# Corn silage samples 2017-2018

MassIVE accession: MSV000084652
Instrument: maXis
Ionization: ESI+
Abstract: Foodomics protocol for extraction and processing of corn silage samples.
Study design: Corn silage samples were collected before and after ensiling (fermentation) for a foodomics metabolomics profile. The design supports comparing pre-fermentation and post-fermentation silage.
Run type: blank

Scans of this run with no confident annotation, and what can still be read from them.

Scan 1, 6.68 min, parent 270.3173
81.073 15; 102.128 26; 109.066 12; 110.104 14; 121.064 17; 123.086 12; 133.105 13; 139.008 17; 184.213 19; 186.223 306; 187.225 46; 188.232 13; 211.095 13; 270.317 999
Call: The ion is C18H40N+. Likely class: Organonitrogen compounds. This scan alone may not settle the call. Confidence 0.96.
Peak assignments: m/z 270.317 C18H40N+ (precursor) | m/z 186.223 C12H28N+ (C6H12 lost) | m/z 102.128 C6H16N+

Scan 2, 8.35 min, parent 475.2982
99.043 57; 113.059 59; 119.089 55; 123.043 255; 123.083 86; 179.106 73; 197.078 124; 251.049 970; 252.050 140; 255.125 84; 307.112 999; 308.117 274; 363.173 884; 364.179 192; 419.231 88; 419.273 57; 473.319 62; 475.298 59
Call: C28H44O4P+; most likely C28H43O4P as [M+H]+. No structure assigned. Likely class: Organic phosphoric acids and derivatives. Confidence 0.86.
Peak assignments: m/z 475.298 C28H44O4P+ (precursor) | m/z 419.273 C25H40O3P+ (C3H4O lost) | m/z 363.173 C20H28O4P+ | m/z 307.112 C16H20O4P+ | m/z 251.049 C12H12O4P+
Candidates for C28H43O4P [M+H]+, with the chance of each: bis(2,4-ditert-butylphenyl) hydrogen phosphate, CC(C)(C)c1ccc(OP(=O)(O)Oc2ccc(C(C)(C)C)cc2C(C)(C)C)c(C(C)(C)C)c1, p=0.30 | bis(2,6-ditert-butylphenyl) hydrogen phosphate, CC(C)(C)c1cccc(C(C)(C)C)c1OP(=O)(O)Oc1c(C(C)(C)C)cccc1C(C)(C)C, p=0.07 | CC(C)(C)CC(C)(C)c1ccc(OP(=O)(O)Oc2ccc(C(C)(C)CC(C)(C)C)cc2)cc1, p=0.04 | bis(3,5-ditert-butylphenyl) hydrogen phosphate, CC(C)(C)c1cc(OP(=O)(O)Oc2cc(C(C)(C)C)cc(C(C)(C)C)c2)cc(C(C)(C)C)c1, p=0.03 | not listed, p=0.56

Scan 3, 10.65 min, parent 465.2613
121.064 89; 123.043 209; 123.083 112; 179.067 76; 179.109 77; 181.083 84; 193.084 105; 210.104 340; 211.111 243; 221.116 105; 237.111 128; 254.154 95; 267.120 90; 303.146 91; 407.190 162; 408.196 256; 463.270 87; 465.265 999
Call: No annotation.

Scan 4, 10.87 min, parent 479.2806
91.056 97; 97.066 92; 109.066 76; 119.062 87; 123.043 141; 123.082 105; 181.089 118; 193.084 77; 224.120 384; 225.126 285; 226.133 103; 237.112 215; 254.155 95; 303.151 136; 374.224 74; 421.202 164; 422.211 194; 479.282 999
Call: Small ions: 91.056 C7H7+.

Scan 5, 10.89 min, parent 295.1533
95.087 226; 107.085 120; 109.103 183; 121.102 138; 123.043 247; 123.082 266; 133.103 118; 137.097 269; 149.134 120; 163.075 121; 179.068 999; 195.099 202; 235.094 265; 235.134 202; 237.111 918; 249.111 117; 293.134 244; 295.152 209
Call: Best ion formula, uncertain: C16H23O5+. The call may need more than this one scan.

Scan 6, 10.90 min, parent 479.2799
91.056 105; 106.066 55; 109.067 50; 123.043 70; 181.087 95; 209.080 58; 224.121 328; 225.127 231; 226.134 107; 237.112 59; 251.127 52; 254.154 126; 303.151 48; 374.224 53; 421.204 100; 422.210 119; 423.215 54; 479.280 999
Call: Small ions: 91.056 C7H7+.

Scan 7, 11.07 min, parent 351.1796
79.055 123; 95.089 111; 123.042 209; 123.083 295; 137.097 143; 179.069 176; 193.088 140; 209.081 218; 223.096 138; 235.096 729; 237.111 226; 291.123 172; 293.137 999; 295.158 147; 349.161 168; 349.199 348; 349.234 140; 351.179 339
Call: C17H28NaO6+; most likely C17H28O6 as [M+Na]+. No structure assigned. Confidence 0.77.
Peak assignments: m/z 351.179 C17H28NaO6+ (precursor) | m/z 291.123 C14H20NaO5+ (C3H8O lost) | m/z 235.096 C11H16NaO4+ | m/z 193.088 C11H13O3+ | m/z 137.097 C9H13O+ | m/z 79.055 C6H7+

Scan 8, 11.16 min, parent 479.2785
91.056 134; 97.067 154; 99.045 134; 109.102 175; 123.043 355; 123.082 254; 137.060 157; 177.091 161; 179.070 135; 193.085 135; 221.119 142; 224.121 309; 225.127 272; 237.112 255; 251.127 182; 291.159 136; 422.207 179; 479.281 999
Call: Best ion formula, uncertain: C25H39N2O7+. The call may need more than this one scan. Confidence 0.51.
Peak assignments: m/z 479.281 C25H39N2O7+ (precursor) | m/z 225.127 C11H17N2O3+ | m/z 193.085 C6H13N2O5+ | m/z 109.102 C8H13+ | m/z 99.045 C5H7O2+ | m/z 97.067 C6H9O+ | m/z 91.056 C7H7+

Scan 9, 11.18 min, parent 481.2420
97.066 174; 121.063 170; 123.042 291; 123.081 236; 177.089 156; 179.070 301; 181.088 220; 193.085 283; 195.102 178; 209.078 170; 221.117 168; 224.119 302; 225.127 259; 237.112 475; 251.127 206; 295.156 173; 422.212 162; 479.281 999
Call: Not annotated.

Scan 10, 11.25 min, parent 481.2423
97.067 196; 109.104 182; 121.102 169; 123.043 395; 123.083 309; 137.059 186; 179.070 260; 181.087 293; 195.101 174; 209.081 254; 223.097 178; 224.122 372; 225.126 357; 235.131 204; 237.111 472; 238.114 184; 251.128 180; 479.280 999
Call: Small ions: 121.102 C9H13+, 97.067 C6H9O+.

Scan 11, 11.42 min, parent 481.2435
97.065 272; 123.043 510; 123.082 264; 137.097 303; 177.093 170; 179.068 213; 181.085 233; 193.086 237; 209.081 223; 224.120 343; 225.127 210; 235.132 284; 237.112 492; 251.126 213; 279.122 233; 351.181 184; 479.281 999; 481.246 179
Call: Unknown.

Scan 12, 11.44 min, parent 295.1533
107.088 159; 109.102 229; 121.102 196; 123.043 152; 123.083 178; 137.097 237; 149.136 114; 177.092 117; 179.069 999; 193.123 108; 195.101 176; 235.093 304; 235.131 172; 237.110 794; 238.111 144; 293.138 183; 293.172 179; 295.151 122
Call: Best ion formula, uncertain: C16H23O5+. The call may need more than this one scan.

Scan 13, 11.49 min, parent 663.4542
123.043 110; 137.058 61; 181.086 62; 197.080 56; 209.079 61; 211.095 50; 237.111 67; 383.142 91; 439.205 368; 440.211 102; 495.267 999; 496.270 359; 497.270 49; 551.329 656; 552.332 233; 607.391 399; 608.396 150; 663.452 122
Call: Likely Tris(2,4-di-tert-butylphenyl)phosphate, CC(C)(C)c1ccc(OP(=O)(Oc2ccc(C(C)(C)C)cc2C(C)(C)C)Oc2ccc(C(C)(C)C)cc2C(C)(C)C)c(C(C)(C)C)c1 (C42H63O4P, [M+H]+). Likely class: Organic phosphoric acids and derivatives. Confidence 0.81.
Peak assignments: m/z 663.452 C42H64O4P+ (precursor) | m/z 551.329 C34H48O4P+ | m/z 495.267 C30H40O4P+ | m/z 439.205 C26H32O4P+ | m/z 383.142 C22H24O4P+
Candidates for C42H63O4P [M+H]+, with the chance of each: Tris(2,4-di-tert-butylphenyl)phosphate, CC(C)(C)c1ccc(OP(=O)(Oc2ccc(C(C)(C)C)cc2C(C)(C)C)Oc2ccc(C(C)(C)C)cc2C(C)(C)C)c(C(C)(C)C)c1, p=0.81 | not listed, p=0.19

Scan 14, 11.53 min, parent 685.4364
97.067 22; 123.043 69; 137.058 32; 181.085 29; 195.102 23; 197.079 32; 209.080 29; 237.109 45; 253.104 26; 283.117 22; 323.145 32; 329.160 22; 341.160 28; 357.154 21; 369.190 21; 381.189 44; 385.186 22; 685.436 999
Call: The ion is C42H63NaO4P+. Another ion of the same compound would help confirm this.

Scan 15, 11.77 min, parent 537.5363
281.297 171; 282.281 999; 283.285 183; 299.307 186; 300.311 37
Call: [M+H]+ of C34H68N2O2; a weak lead is N-[2-(hexadecanoylamino)ethyl]hexadecanamide, CCCCCCCCCCCCCCCC(=O)NCCNC(=O)CCCCCCCCCCCCCCC or something close to it. Likely class: Fatty Acyls. Confidence 0.68.
Peak assignments: m/z 299.307 C18H39N2O+ | m/z 282.281 C18H36NO+ | m/z 281.297 C18H37N2+
Candidates for C34H68N2O2 [M+H]+, with the chance of each: N-[2-(hexadecanoylamino)ethyl]hexadecanamide, CCCCCCCCCCCCCCCC(=O)NCCNC(=O)CCCCCCCCCCCCCCC, p=0.68 | not listed, p=0.32

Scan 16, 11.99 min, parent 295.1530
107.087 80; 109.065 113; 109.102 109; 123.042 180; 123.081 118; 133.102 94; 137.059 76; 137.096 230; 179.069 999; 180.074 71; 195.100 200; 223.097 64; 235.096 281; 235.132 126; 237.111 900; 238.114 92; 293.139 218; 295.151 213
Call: Best ion formula, uncertain: C14H24NaO5+. This scan alone may not settle the call. Confidence 0.74.
Peak assignments: m/z 235.096 C11H16NaO4+ (C3H8O lost) | m/z 133.102 C10H13+ | m/z 109.102 C8H13+ | m/z 109.065 C7H9O+ | m/z 107.087 C8H11+
Candidates for C14H24O5 [M+Na]+, with the chance of each: 1,2-bis[(4S)-2,2-dimethyl-1,3-dioxolan-4-yl]but-3-en-2-ol, C=CC(O)(CC1COC(C)(C)O1)C1COC(C)(C)O1, p=0.10 | not listed, p=0.90

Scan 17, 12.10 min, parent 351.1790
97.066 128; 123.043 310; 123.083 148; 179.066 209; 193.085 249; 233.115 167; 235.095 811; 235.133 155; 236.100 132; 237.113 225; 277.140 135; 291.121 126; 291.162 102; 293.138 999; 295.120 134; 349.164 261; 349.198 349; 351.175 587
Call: Unknown.

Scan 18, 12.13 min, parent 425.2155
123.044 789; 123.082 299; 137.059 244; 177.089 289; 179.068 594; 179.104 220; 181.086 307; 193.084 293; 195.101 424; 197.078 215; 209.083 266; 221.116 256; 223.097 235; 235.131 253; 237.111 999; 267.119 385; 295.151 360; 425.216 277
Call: C20H34NaO8+; most likely C20H34O8 as [M+Na]+. No structure assigned. Confidence 0.89.
Peak assignments: m/z 425.216 C20H34NaO8+ (precursor) | m/z 193.084 C9H14NaO3+ | m/z 181.086 C8H14NaO3+

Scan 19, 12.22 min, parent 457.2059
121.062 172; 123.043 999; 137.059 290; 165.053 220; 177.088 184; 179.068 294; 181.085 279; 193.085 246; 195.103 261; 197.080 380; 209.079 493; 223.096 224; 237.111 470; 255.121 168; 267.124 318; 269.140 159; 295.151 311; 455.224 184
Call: C20H34NaO10+; most likely C20H34O10 as [M+Na]+. No structure assigned. Confidence 0.83.
Peak assignments: m/z 255.121 C11H20NaO5+ | m/z 193.085 C9H14NaO3+ | m/z 181.085 C8H14NaO3+ | m/z 165.053 C7H10NaO3+

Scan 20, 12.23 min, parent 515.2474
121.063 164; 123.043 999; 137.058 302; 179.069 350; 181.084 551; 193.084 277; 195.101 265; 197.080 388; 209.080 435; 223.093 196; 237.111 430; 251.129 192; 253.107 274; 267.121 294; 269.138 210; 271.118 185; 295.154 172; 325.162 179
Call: Best ion formula, uncertain: C23H40NaO11+. This scan alone may not settle the call. Confidence 0.68.
Peak assignments: m/z 325.162 C15H26NaO6+ | m/z 269.138 C12H22NaO5+ | m/z 193.084 C9H14NaO3+ | m/z 181.084 C8H14NaO3+

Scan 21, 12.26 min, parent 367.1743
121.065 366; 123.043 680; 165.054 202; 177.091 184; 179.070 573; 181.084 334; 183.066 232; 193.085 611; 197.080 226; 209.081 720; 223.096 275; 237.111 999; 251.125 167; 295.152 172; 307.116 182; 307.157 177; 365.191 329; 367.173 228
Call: Best ion formula, uncertain: C17H28NaO7+. The call may need more than this one scan. Confidence 0.68.
Peak assignments: m/z 367.173 C17H28NaO7+ (precursor) | m/z 307.116 C14H20NaO6+ (C3H8O lost) | m/z 193.085 C9H14NaO3+ | m/z 181.084 C8H14NaO3+ | m/z 165.054 C7H10NaO3+

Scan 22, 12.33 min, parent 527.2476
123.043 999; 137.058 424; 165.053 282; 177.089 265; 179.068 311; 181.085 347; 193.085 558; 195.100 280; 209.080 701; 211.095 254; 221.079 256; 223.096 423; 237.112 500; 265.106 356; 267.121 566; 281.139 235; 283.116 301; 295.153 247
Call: Formula candidates: C24H40NaO11+ (score 0.10, explains 100%).

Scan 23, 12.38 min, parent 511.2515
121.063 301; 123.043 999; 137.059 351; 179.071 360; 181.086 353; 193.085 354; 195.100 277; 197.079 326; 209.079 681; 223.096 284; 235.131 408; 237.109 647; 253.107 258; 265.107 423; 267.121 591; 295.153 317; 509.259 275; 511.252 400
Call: Best ion formula, uncertain: C22H35N6O8+. The call may need more than this one scan. Confidence 0.64.
Peak assignments: m/z 511.252 C22H35N6O8+ (precursor) | m/z 181.086 C6H9N6O+

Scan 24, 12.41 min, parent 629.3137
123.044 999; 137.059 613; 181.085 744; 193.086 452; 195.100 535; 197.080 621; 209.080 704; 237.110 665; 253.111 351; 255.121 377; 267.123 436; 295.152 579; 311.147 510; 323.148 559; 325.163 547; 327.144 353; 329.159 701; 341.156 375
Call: Formula candidates: C36H46NaO8+ (score 0.12, explains 100%).

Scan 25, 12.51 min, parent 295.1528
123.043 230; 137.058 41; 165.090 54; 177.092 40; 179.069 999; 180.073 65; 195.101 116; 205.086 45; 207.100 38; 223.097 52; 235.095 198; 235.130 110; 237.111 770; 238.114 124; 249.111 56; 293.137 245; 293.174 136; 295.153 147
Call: Best ion formula, uncertain: C14H24NaO5+. Confidence 0.80.
Peak assignments: m/z 249.111 C12H18NaO4+ (C2H6O lost) | m/z 235.095 C11H16NaO4+ (C3H8O lost) | m/z 205.086 C10H14NaO3+ (C4H10O2 lost) | m/z 165.090 C8H14NaO2+
Candidates for C14H24O5 [M+Na]+, with the chance of each: 1,2-bis[(4S)-2,2-dimethyl-1,3-dioxolan-4-yl]but-3-en-2-ol, C=CC(O)(CC1COC(C)(C)O1)C1COC(C)(C)O1, p=0.16 | not listed, p=0.84
